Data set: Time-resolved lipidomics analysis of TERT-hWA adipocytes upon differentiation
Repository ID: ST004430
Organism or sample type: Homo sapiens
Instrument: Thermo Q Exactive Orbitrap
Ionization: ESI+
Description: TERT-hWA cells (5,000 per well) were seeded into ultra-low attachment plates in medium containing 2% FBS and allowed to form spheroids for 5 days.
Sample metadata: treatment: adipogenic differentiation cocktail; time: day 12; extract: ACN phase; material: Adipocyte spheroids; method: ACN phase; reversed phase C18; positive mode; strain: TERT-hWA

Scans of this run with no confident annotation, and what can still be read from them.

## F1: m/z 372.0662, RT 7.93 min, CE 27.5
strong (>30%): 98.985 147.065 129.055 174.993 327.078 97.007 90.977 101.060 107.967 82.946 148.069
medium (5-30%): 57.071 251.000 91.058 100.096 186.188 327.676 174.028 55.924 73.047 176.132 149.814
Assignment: Fragments with one fitting formula: 147.065 C6H11O4+, 129.055 C6H9O3+, 101.060 C5H9O2+. The spectrum may be mixed.

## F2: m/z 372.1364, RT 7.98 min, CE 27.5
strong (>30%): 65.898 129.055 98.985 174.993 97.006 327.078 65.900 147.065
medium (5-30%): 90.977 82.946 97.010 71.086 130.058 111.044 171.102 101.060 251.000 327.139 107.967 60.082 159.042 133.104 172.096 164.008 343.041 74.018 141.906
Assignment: Mass differences fit C2H7N to 327.078. Fragments with one fitting formula: 171.102 C9H15O3+, 147.065 C6H11O4+, 129.055 C6H9O3+, 111.044 C6H7O2+, 101.060 C5H9O2+. The spectrum may be mixed.

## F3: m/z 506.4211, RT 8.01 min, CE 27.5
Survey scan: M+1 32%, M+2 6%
strong (>30%): 85.102 [C6H13+] 57.071 [C4H9+] 71.086 [C5H11+] 97.008
medium (5-30%): 149.024 [C8H5O3+] 99.117 [C7H15+] 234.905 128.954 158.965 248.938 452.305 90.977 306.852 493.265 83.087 [C6H11+] 227.987 375.038 351.704 94.971
Assignment: Ion formula probably C31H56NO4+. A better scan would help confirm this.

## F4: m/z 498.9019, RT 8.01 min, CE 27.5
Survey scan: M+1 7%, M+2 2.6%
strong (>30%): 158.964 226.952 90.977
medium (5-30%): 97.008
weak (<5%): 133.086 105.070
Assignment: Likely salt cluster ion: C7H3O10F6Na6+.

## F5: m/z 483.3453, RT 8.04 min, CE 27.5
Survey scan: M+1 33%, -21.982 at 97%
strong (>30%): 483.345 [C29H48NaO4+ (precursor)]
medium (5-30%): 89.060 133.086 97.007 329.173 [C18H26NaO4+]
weak (<5%): 343.189 [C19H28NaO4+] 90.977 171.006 134.090 284.180 164.921 149.117 [C7H17O3+] 290.771 177.113 337.929 51.929 150.058 405.194 302.969 211.244 107.071 [C4H11O3+] 426.473 392.731 90.011 122.967 66.085
Assignment: Ion formula probably C29H48NaO4+.
Candidates for C29H48O4 [M+Na]+, with the chance of each: CCCCCCCCCCCOC(=O)c1ccc(C(=O)OCCCCCCCCCC)cc1 (in silico) 12%; 1-O-decyl 2-O-undecyl benzene-1,2-dicarboxylate, CCCCCCCCCCCOC(=O)c1ccccc1C(=O)OCCCCCCCCCC 4%; not listed 84%

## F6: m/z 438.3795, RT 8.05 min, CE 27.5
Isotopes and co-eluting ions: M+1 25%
strong (>30%): 133.086 89.060 239.149 [C10H23O6+]
medium (5-30%): 97.007 149.117 [C7H17O3+] 177.113 80.949 107.071 [C4H11O3+] 149.024 107.967 151.097 [C6H15O4+] 71.086 [C5H11+] 128.954 98.920 164.921 216.924 90.977 158.964
weak (<5%): 202.876 234.904 146.902 313.886 85.102 [C6H13+] 274.034 88.105 351.331 302.981 121.123
Assignment: Likely formula C23H48O6 ([M+NH4]+, ion C23H52NO6+). Class: Organooxygen compounds.
Candidates for C23H48O6 [M+NH4]+, with the chance of each: 2-[2-[2-[2-(2-tridecoxyethoxy)ethoxy]ethoxy]ethoxy]ethanol, CCCCCCCCCCCCCOCCOCCOCCOCCOCCO 30%; CCCCCCCCCCCC(C)OCCOCCOCCOCCOCCO (in silico) 7%; not listed 63%

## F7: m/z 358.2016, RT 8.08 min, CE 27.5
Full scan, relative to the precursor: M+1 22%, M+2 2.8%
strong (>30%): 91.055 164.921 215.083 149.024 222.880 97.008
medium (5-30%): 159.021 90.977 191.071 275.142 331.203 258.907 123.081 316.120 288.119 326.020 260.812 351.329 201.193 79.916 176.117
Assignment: Ion formula probably C21H28NO4+. This spectrum alone may not be enough to confirm it. Much of the strong signal is not assigned to this ion.

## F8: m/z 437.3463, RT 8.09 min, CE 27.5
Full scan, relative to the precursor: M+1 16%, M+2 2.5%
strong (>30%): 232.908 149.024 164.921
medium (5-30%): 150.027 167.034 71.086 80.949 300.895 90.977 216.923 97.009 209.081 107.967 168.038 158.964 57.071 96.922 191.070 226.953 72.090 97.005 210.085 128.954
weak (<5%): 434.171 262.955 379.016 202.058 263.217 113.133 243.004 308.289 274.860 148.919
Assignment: Composition C26H46NO4+; not identified further. What was isolated is the M+1 isotope of that ion.
